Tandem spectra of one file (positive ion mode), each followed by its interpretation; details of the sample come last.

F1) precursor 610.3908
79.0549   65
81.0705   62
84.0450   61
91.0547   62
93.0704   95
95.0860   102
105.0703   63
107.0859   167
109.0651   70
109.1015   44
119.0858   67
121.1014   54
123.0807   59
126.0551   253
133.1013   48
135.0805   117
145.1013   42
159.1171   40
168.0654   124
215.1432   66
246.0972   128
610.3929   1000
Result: Small ions: 168.0654 C8H10NO3+, 159.1171 C12H15+, 145.1013 C11H13+, 135.0805 C9H11O+, 133.1013 C10H13+, 126.0551 C6H8NO2+, 123.0807 C8H11O+, 121.1014 C9H13+, 119.0858 C9H11+, 109.1015 C8H13+, 109.0651 C7H9O+, 107.0859 C8H11+, 105.0703 C8H9+, 95.0860 C7H11+, 93.0704 C7H9+, 91.0547 C7H7+, 84.0450 C4H6NO+. Commonly read as 91.0547 (benzyl or tropylium), 84.0450 (glutamate or glutamine fragment), though other structures fit. Formula: undetermined. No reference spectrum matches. Eluted at 10.4 min.

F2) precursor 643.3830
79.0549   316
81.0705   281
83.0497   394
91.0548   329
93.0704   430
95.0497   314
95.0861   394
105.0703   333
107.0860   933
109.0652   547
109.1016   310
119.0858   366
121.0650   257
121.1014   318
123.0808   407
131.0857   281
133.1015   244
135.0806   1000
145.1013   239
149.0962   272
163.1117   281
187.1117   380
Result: Small ions: 163.1117 C11H15O+, 149.0962 C10H13O+, 145.1013 C11H13+, 135.0806 C9H11O+, 133.1015 C10H13+, 131.0857 C10H11+, 123.0808 C8H11O+, 121.1014 C9H13+, 121.0650 C8H9O+, 119.0858 C9H11+, 109.1016 C8H13+, 109.0652 C7H9O+, 107.0860 C8H11+, 105.0703 C8H9+, 95.0861 C7H11+, 95.0497 C6H7O+, 93.0704 C7H9+, 91.0548 C7H7+, 83.0497 C5H7O+, 81.0705 C6H9+. Commonly read as 91.0548 (benzyl or tropylium), though other structures fit. Candidate ion formulas, none certain: C37H55O9+ (score 0.35, explains 95%). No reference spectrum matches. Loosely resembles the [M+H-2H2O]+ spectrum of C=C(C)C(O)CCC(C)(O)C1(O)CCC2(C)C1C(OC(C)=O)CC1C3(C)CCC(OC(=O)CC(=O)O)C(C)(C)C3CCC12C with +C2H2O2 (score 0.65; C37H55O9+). Eluted at 10.3 min.

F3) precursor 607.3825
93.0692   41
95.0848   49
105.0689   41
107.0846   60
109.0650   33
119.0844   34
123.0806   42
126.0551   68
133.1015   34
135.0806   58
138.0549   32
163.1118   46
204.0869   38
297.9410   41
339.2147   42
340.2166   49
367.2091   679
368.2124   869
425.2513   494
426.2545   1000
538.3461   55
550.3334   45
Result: Small ions: 135.0806 C9H11O+, 126.0551 C6H8NO2+. Formula: undetermined. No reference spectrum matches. Eluted at 10.4 min.

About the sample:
Species: Streptomyces scabies
Instrument: Q Exactive
Sample: extract: methanol; medium: YMS; genotype: knockout
Dataset: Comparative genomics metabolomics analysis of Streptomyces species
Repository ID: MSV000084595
